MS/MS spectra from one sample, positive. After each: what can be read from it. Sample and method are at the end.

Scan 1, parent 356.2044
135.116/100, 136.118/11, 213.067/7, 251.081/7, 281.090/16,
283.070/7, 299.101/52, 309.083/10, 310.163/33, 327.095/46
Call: Ion formula probably C18H30NO6+. A better scan would help confirm this. Some main peaks are unassigned, so the spectrum may be mixed. RT = 4.0 min

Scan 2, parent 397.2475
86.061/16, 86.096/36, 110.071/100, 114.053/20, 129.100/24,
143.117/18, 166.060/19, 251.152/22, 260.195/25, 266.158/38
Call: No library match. No confident formula. Small ions: 86.096 C5H12N+. Often a marker: 86.096 (leucine or isoleucine immonium); isomers are possible. RT = 3.9 min

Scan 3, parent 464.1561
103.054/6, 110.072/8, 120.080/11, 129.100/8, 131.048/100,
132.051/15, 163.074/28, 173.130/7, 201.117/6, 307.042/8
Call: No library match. No confident formula. Small ions: 120.080 C8H10N+, 103.054 C8H7+. RT = 3.8 min

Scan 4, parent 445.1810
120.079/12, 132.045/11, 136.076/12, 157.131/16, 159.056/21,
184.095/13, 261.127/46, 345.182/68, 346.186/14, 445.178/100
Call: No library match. No confident formula. Small ions: 136.076 C8H10NO+. Often a marker: 136.076 (tyrosine immonium); isomers are possible. RT = 4.1 min

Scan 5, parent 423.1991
120.079/9, 131.048/6 "C9H7O+", 133.063/5 "C9H9O+", 161.058/11, 167.070/100 "C9H11O3+",
168.074/8, 181.086/8 "C10H13O3+", 193.084/12 "C11H13O3+", 219.099/5 "C13H15O3+", 233.115/5 "C14H17O3+ (loss of C8H14O5)"
Call: Tentatively 5,5'-Dimethoxysecoisolariciresinol, COc1cc(CC(CO)C(CO)Cc2cc(OC)c(O)c(OC)c2)cc(OC)c1O (C22H30O8, [M+H]+). RT = 3.8 min.
Chance of each structure for C22H30O8 [M+H]+: 5,5'-Dimethoxysecoisolariciresinol, COc1cc(CC(CO)C(CO)Cc2cc(OC)c(O)c(OC)c2)cc(OC)c1O: 56%; COc1cc(CC(O)C(O)CC(O)CCc2cc(OC)c(O)c(OC)c2)ccc1O: 4%; something else: 40%

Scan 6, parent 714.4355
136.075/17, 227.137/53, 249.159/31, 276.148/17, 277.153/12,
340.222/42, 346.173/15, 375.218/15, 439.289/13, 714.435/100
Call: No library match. No confident formula. RT = 4.1 min

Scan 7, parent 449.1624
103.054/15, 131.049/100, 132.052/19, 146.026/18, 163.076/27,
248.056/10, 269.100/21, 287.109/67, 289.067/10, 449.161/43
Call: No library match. Tentative formulas, best first: C24H25N4O3S+ (score 0.16, explains 100%). Losses from the precursor: C6H10O5 to 287.109, C6H12O6 to 269.100. Small ions: 103.054 C8H7+. RT = 3.0 min

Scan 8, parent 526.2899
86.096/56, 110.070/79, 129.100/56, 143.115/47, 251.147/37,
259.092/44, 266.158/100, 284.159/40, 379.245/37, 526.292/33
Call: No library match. No confident formula. Small ions: 86.096 C5H12N+. Often a marker: 86.096 (leucine or isoleucine immonium); isomers are possible. RT = 3.9 min

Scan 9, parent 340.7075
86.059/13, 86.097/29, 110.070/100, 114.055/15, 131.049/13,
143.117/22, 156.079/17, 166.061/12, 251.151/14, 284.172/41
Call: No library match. No confident formula. Small ions: 114.055 C5H8NO2+, 110.070 C5H8N3+, 86.097 C5H12N+, 86.059 C4H8NO+. Often a marker: 110.070 (histidine immonium), 86.097 (leucine or isoleucine immonium); isomers are possible. RT = 3.3 min

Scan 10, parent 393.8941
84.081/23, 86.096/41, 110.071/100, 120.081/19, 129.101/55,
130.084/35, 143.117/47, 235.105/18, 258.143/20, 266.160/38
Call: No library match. No confident formula. Small ions: 120.081 C8H10N+, 86.096 C5H12N+, 84.081 C5H10N+. Often a marker: 120.081 (phenylalanine immonium), 86.096 (leucine or isoleucine immonium), 84.081 (lysine or pipecolate immonium); isomers are possible. RT = 3.8 min

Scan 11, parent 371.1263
105.070/9 "C8H9+", 133.064/38 "C9H9O+", 143.059/5 "C9H7N2+", 161.059/100 "C10H9O2+", 162.062/12,
193.084/30 "C11H13O3+ (loss of C5H10N2O3S)"
Call: Ion formula probably C16H23N2O6S+. RT = 3.3 min

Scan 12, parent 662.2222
133.063/17 "C7H7N3+•", 161.059/85 "C10H9O2+", 162.062/13, 179.048/29, 193.085/100 "C11H13O3+",
194.088/14, 233.060/13, 308.092/64, 309.096/13, 622.028/39
Call: C27H40N3O14S+; most likely C27H39N3O14S as [M+H]+. No structure assigned. RT = 3.2 min.
Chance of each structure for C27H39N3O14S [M+H]+: COc1cc(C=CCSCC(NC(=O)CCC(N)C(=O)O)C(=O)NCC(=O)O)cc(OC)c1OC1OC(CO)C(O)C(O)C1O (in silico): 21%; something else: 79%

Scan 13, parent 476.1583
105.070/7 "C8H9+", 133.064/26 "C9H9O+", 134.068/4, 143.058/3, 146.026/8,
161.059/100 "C10H9O2+", 162.063/11, 193.086/28 "C11H13O3+", 194.087/5, 248.057/7 "C9H14NO5S+"
Call: Ion formula probably C20H30NO10S+. RT = 3.2 min

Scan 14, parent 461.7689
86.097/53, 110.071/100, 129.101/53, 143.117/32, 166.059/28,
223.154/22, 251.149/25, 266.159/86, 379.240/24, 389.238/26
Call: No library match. No confident formula. Small ions: 86.097 C5H12N+. Often a marker: 86.097 (leucine or isoleucine immonium); isomers are possible. RT = 3.9 min

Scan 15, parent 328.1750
72.083/6, 107.084/11 "C8H11+", 135.116/100 "C10H15+ (loss of C6H11NO6)", 136.120/14, 140.032/5,
169.134/5, 188.054/5 "C7H10NO5+ (loss of C9H16O)", 254.101/21 "C12H16NO5+ (loss of C4H10O)", 310.165/35 "C16H24NO5+ (loss of H2O)", 328.176/7 "precursor"
Call: C16H26NO6+; most likely C16H25NO6 as [M+H]+. No structure assigned. RT = 3.1 min

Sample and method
Source given for the study: food metagenome
Instrument: maXis
Preparation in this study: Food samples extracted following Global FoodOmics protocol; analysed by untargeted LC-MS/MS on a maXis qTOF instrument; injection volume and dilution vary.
Run details: method: dilution 1x; material: baby food mashed banana
Data set: GFOP - subsets - Qemistree
Repository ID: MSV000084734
